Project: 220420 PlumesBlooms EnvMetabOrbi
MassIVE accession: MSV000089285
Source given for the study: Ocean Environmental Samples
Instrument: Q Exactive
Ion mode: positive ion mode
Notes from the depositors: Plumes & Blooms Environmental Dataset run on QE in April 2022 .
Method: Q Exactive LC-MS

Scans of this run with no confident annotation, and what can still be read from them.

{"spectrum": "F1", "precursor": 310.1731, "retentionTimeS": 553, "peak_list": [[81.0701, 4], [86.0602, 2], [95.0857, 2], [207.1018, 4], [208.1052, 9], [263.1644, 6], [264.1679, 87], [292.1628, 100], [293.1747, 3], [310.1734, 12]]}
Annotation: Tentative formulas, best first: C13H25N3NaO4+ (68% of fragment height). Mass differences fit H2O to 292.1628, CH2O2 to 264.1679.

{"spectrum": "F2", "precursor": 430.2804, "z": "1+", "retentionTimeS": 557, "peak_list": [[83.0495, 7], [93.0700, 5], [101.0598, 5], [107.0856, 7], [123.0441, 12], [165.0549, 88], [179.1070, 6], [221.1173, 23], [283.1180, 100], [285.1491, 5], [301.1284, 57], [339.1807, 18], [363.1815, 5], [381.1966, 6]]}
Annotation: Small ions: 123.0441 C7H7O2+, 107.0856 C8H11+, 101.0598 C5H9O2+, 93.0700 C7H9+, 83.0495 C5H7O+.

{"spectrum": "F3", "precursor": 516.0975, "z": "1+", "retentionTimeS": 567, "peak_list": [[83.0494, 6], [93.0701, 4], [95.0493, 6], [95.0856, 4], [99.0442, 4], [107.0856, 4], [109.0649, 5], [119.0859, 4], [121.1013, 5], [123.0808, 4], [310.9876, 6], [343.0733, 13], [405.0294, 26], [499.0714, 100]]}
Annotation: Mass differences fit NH3 to 499.0714. Small ions: 95.0493 C6H7O+, 83.0494 C5H7O+.

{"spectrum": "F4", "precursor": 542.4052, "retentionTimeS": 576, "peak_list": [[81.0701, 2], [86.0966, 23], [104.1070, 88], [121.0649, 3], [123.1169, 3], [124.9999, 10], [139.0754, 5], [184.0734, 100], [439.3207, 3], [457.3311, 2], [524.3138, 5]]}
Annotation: Small ions: 104.1070 C5H14NO+, 86.0966 C5H12N+.

{"spectrum": "F5", "precursor": 533.2729, "z": "1+", "retentionTimeS": 577, "peak_list": [[81.0701, 11, "C6H9+"], [95.0493, 12, "C6H7O+"], [95.0857, 10, "C7H11+"], [107.0856, 11, "C8H11+"], [109.0649, 13, "C7H9O+"], [109.1013, 10, "C8H13+"], [113.0598, 18, "C6H9O2+"], [117.0547, 13, "C5H9O3+"], [119.0856, 13, "C9H11+"], [121.1013, 10, "C9H13+"], [133.1013, 13, "C10H13+"], [135.0806, 15, "C9H11O+"], [161.0968, 10, "C11H13O+"], [533.2704, 100, "C27H42NaO9+ precursor"]]}
Annotation: Likely formula C27H42O9 ([M+Na]+, ion C27H42NaO9+). A better scan would help confirm this.

{"spectrum": "F6", "precursor": 358.2590, "retentionTimeS": 580, "peak_list": [[87.0443, 16, "C4H7O2+"], [115.0392, 100, "C5H7O3+"], [149.0963, 7, "C10H13O+"], [153.0912, 37, "C9H13O2+"], [179.1069, 8, "C11H15O2+ loss of C8H21NO3"], [207.1018, 17], [209.1538, 10, "C13H21O2+ loss of C6H15NO3"], [235.0968, 6], [263.1645, 9, "C16H23O3+ loss of C3H13NO2"], [267.1229, 6], [281.2114, 10, "C17H29O3+ loss of C2H7NO2"], [295.1910, 26, "C17H27O4+ loss of C2H9NO"], [309.1698, 15], [323.1870, 7]]}
Annotation: Likely formula C19H32O5 ([M+NH4]+, ion C19H36NO5+).

{"spectrum": "F7", "precursor": 249.1851, "z": "1+", "retentionTimeS": 582, "peak_list": [[107.0857, 18, "C8H11+ loss of C8H14O2"], [119.0857, 17, "C9H11+ loss of C7H14O2"], [133.1013, 23, "C10H13+ loss of C6H12O2"], [135.0806, 28, "C9H11O+ loss of C7H14O"], [147.1171, 19, "C11H15+ loss of C5H10O2"], [161.0963, 17, "C11H13O+ loss of C5H12O"], [171.1171, 19, "C13H15+ loss of C3H10O2"], [175.1120, 36, "C12H15O+ loss of C4H10O"], [177.1278, 18, "C12H17O+ loss of C4H8O"], [189.1274, 43, "C13H17O+ loss of C3H8O"], [217.1224, 45], [231.1378, 16], [231.1743, 19, "C16H23O+ loss of H2O"], [249.1853, 100, "C16H25O2+ precursor"]]}
Annotation: Ion formula C16H25O2+; adduct and structure open.

{"spectrum": "F8", "precursor": 470.3119, "z": "1+", "retentionTimeS": 585, "peak_list": [[93.0700, 64, "C7H9+"], [95.0857, 100, "C7H11+"], [107.0859, 87, "C8H11+"], [109.0650, 83, "C7H9O+"], [109.1015, 80, "C8H13+"], [119.0858, 65, "C9H11+"], [121.1014, 79, "C9H13+"], [131.0858, 66, "C10H11+"], [133.1014, 76, "C10H13+"], [149.0966, 75, "C10H13O+"], [151.0757, 62, "C9H11O2+"], [161.0967, 66, "C11H13O+"], [183.1017, 68, "C10H15O3+"], [417.2706, 63]]}
Annotation: Tentative composition C25H44NO7+.

{"spectrum": "F9", "precursor": 349.1997, "z": "1+", "retentionTimeS": 587, "peak_list": [[93.0700, 3], [95.0857, 15, "C7H11+"], [97.0649, 24, "C6H9O+"], [113.0962, 47, "C7H13O+"], [119.0857, 5, "C9H11+"], [137.0964, 4, "C9H13O+"], [147.0807, 5, "C10H11O+"], [155.1068, 100, "C9H15O2+ loss of C11H14O3"], [219.0997, 5], [234.1229, 8], [257.1543, 3], [271.1695, 3], [317.1750, 5, "C19H25O4+ loss of CH4O"], [349.1993, 89, "C20H29O5+ precursor"]]}
Annotation: Likely formula C20H28O5 ([M+H]+, ion C20H29O5+).

{"spectrum": "F10", "precursor": 255.1229, "z": "1+", "retentionTimeS": 588, "peak_list": [[95.0492, 40, "C6H7O+ loss of C7H12O4"], [109.0650, 50, "C7H9O+ loss of C6H10O4"], [115.0391, 55, "C5H7O3+ loss of C8H12O2"], [121.1014, 17, "C9H13+ loss of C4H6O5"], [149.0963, 19, "C10H13O+ loss of C3H6O4"], [165.1277, 27, "C11H17O+ loss of C2H2O4"], [167.0342, 37, "C8H7O4+ loss of C5H12O"], [177.0911, 22, "C11H13O2+ loss of C2H6O3"], [179.1434, 19], [195.1018, 42, "C11H15O3+ loss of C2H4O2"], [223.0963, 100, "C12H15O4+ loss of CH4O"], [224.1198, 16], [237.1853, 22], [240.1146, 44]]}
Annotation: Likely formula C13H18O5 ([M+H]+, ion C13H19O5+).

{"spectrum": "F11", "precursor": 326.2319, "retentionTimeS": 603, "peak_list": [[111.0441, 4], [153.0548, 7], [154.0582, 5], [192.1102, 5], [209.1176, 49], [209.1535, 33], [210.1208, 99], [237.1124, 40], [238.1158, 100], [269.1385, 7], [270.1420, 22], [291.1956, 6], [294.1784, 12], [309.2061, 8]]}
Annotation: Tentative composition C18H32NO4+. Much of the strong signal is not assigned to this ion.

{"spectrum": "F12", "precursor": 397.2222, "z": "1+", "retentionTimeS": 603, "peak_list": [[75.1001, 17], [81.0702, 4, "C6H9+"], [95.0858, 5, "C7H11+"], [107.0857, 6, "C8H11+"], [109.1014, 8, "C8H13+"], [111.0439, 5, "C6H7O2+"], [133.1013, 5, "C10H13+"], [153.0547, 7, "C8H9O3+"], [181.0496, 9, "C9H9O4+"], [191.1068, 8, "C12H15O2+"], [209.1174, 74, "C12H17O3+ loss of C9H16O4"], [219.1017, 5, "C13H15O3+ loss of C8H18O4"], [237.1124, 100, "C13H17O4+ loss of C8H16O3"], [293.1751, 21, "C17H25O4+ loss of C4H8O3"]]}
Annotation: Likely formula C21H32O7 ([M+H]+, ion C21H33O7+).

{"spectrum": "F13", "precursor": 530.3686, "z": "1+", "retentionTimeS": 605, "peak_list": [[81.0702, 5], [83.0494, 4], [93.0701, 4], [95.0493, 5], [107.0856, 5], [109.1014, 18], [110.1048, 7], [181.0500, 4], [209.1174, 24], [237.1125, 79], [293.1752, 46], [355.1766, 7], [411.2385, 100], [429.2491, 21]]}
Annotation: Small ions: 109.1014 C8H13+, 107.0856 C8H11+, 95.0493 C6H7O+.

{"spectrum": "F14", "precursor": 485.3113, "z": "1+", "retentionTimeS": 605, "peak_list": [[83.0494, 3], [95.0858, 3], [107.0859, 3], [119.0858, 2], [153.0546, 4], [181.0499, 10, "C9H9O4+"], [191.1069, 5, "C12H15O2+"], [209.1175, 38, "C12H17O3+"], [219.1019, 5, "C13H15O3+"], [237.1125, 100, "C13H17O4+"], [265.1797, 3], [293.1752, 46, "C17H25O4+ loss of C9H20O4"], [355.1757, 8, "C18H27O7+ loss of C8H18O"], [411.2384, 64, "C22H35O7+ loss of C4H10O"]]}
Annotation: Likely formula C26H44O8 ([M+H]+, ion C26H45O8+). Class: Carboxylic acids and derivatives.
Chance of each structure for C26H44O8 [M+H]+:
  tetrabutyl cyclohexane-1,2,4,5-tetracarboxylate, CCCCOC(=O)C1CC(C(=O)OCCCC)C(C(=O)OCCCC)CC1C(=O)OCCCC: 0.20
  CC(C)COC(=O)C1CC(C(=O)OCC(C)C)C(C(=O)OCC(C)C)CC1C(=O)OCC(C)C: 0.16
  tetrabutyl cyclohexane-1,1,2,2-tetracarboxylate, CCCCOC(=O)C1(C(=O)OCCCC)CCCCC1(C(=O)OCCCC)C(=O)OCCCC: 0.04
  CC(C)COC(=O)C1(C(=O)OCC(C)C)CCCCC1(C(=O)OCC(C)C)C(=O)OCC(C)C: 0.03
  something else: 0.57

{"spectrum": "F15", "precursor": 429.2488, "z": "1+", "retentionTimeS": 605, "peak_list": [[87.0444, 10, "C4H7O2+"], [95.0856, 6, "C7H11+"], [109.1014, 6, "C8H13+"], [115.0392, 100, "C5H7O3+"], [147.1169, 7, "C11H15+"], [149.0964, 15, "C10H13O+"], [175.1122, 12, "C12H15O+"], [181.0498, 7, "C9H9O4+"], [193.1225, 11, "C12H17O2+"], [209.1172, 24, "C12H17O3+"], [237.1124, 53, "C13H17O4+ loss of C9H20O4"], [293.1754, 16, "C17H25O4+ loss of C5H12O4"], [310.2822, 10], [411.2396, 16]]}
Annotation: Likely formula C22H36O8 ([M+H]+, ion C22H37O8+).

{"spectrum": "F16", "precursor": 235.1331, "z": "1+", "retentionTimeS": 607, "peak_list": [[121.0650, 8, "C8H9O+ loss of C6H10O2"], [133.1013, 7, "C10H13+ loss of C4H6O3"], [137.0963, 4, "C9H13O+ loss of C5H6O2"], [161.0964, 100, "C11H13O+ loss of C3H6O2"], [175.1117, 4], [177.1275, 6, "C12H17O+ loss of C2H2O2"], [179.1070, 14, "C11H15O2+ loss of C3H4O"], [189.1642, 4], [193.0862, 6, "C11H13O3+ loss of C3H6"], [193.1593, 4], [203.1068, 7, "C13H15O2+ loss of CH4O"], [207.1746, 9], [217.1592, 5], [235.1340, 5, "C14H19O3+ precursor"]]}
Annotation: Likely formula C14H18O3 ([M+H]+, ion C14H19O3+).

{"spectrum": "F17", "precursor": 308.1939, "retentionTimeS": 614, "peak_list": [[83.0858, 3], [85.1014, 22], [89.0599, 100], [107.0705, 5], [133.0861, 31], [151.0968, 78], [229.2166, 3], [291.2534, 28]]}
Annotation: Tentative composition C18H27O4+. What was isolated is the M+1 isotope of that ion.

{"spectrum": "F18", "precursor": 372.2384, "z": "1+", "retentionTimeS": 615, "peak_list": [[81.0702, 9, "C6H9+"], [83.0858, 7, "C6H11+"], [95.0857, 14, "C7H11+"], [109.0647, 7, "C7H9O+"], [109.1014, 22, "C8H13+"], [115.0392, 23, "C5H7O3+"], [123.1170, 8, "C9H15+"], [141.0914, 7, "C8H13O2+"], [151.1486, 10, "C11H19+"], [169.0862, 46, "C9H13O3+"], [235.0974, 7], [243.0862, 6, "C11H15O6+ loss of C8H19N"], [267.1219, 6], [283.2637, 100]]}
Annotation: Ion formula C19H34NO6+; adduct and structure open. This ion alone may not settle the call.

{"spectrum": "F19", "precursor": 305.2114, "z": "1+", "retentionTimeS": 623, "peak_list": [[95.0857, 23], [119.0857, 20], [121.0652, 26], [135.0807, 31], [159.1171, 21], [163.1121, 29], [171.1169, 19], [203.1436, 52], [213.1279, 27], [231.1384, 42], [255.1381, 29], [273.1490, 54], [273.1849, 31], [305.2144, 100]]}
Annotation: Mass differences fit CH4O to 273.1849. Small ions: 171.1169 C13H15+, 163.1121 C11H15O+, 159.1171 C12H15+, 135.0807 C9H11O+, 121.0652 C8H9O+, 119.0857 C9H11+, 95.0857 C7H11+.

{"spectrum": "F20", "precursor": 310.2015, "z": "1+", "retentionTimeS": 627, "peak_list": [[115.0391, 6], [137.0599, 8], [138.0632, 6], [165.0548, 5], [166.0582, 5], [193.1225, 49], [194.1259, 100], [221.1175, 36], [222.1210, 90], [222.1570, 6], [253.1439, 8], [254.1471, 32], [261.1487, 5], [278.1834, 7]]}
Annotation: Tentative composition C17H28NO4+. Much of the strong signal is not assigned to this ion.

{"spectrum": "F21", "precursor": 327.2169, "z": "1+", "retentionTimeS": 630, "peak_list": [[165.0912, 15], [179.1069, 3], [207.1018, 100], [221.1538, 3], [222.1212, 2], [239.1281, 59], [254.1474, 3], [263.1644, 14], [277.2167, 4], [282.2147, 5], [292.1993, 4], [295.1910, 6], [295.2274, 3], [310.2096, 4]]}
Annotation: Tentative composition C18H31O5+. This ion alone may not settle the call. Much of the strong signal is not assigned to this ion.

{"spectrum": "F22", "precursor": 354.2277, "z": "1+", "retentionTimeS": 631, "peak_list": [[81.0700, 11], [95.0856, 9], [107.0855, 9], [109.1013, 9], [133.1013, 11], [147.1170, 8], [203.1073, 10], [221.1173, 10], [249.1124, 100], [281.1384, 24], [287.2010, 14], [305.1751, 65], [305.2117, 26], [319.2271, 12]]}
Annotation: Tentative composition C19H32NO5+. A better scan would help confirm this.

{"spectrum": "F23", "precursor": 466.2802, "z": "1+", "retentionTimeS": 638, "peak_list": [[93.0701, 17, "C7H9+"], [95.0857, 19, "C7H11+"], [109.1012, 21, "C8H13+"], [111.0806, 57, "C7H11O+"], [121.1012, 17, "C9H13+"], [125.0961, 16, "C8H13O+"], [129.0914, 16, "C7H13O2+"], [133.1013, 18, "C10H13+"], [139.0755, 40, "C8H11O2+"], [209.1169, 21, "C12H17O3+"], [237.1126, 100, "C13H17O4+"], [293.1752, 60, "C17H25O4+ loss of C8H15NO3"], [431.2791, 22], [449.2510, 23]]}
Annotation: Tentative composition C25H40NO7+.
Chance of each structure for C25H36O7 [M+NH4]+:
  COc1cc(C(=O)OC2CC(C)=CCCC3(C)OC3C(O)C2C(C)C)cc(OC)c1OC: 0.38
  COc1cc(C(=O)OC2C=C(C)CCC3OC3(C)CC(O)C2C(C)C)cc(OC)c1OC: 0.05
  something else: 0.57

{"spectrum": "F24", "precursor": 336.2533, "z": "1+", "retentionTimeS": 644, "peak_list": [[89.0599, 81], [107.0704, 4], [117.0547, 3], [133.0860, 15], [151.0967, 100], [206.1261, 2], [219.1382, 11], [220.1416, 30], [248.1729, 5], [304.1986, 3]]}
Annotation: Tentative composition C20H34NO3+. This ion alone may not settle the call. Much of the strong signal is not assigned to this ion.

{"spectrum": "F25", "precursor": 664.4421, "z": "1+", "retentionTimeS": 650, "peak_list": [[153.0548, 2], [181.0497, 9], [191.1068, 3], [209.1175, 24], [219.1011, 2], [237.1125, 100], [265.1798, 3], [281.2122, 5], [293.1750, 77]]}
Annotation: Tentative formulas, best first: C37H62NO9+ (89% of fragment height). If C37H62NO9+: assigned ions: 293.1750 C17H25O4+, 281.2122 C17H29O3+, 237.1125 C13H17O4+, 209.1175 C12H17O3+, 181.0497 C9H9O4+.

{"spectrum": "F26", "precursor": 325.2012, "z": "1+", "retentionTimeS": 817, "peak_list": [[111.0442, 6, "C6H7O2+"], [115.0388, 4], [153.0547, 9, "C8H9O3+ loss of C10H20O2"], [177.0915, 3], [181.0495, 6, "C9H9O4+ loss of C9H20O"], [181.1224, 3], [191.1064, 6, "C12H15O2+ loss of C6H14O3"], [209.1174, 100, "C12H17O3+ loss of C6H12O2"], [219.1006, 3], [237.1124, 92, "C13H17O4+ loss of C5H12O"], [269.1388, 19, "C14H21O5+ loss of C4H8"], [293.1762, 8], [314.1121, 3], [325.2000, 6, "C18H29O5+ precursor"]]}
Annotation: Likely formula C18H28O5 ([M+H]+, ion C18H29O5+).
